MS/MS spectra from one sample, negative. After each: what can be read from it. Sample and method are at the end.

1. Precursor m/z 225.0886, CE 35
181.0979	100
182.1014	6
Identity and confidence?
C10H13N2O4-; most likely C10H14N2O4 as [M-H]-. No structure assigned. Confidence 0.86.
Annotated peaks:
181.0979: C9H13N2O2- (CO2 lost)

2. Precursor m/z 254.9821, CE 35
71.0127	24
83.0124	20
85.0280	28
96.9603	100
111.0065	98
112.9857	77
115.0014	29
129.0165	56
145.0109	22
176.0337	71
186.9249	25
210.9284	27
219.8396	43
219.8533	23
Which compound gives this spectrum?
Tentative composition C6H7O9S-. Some main peaks are unassigned, so the spectrum may be mixed.

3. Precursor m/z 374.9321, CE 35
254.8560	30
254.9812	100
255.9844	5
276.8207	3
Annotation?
Likely inorganic or metal-containing ion. Confidence 0.80.
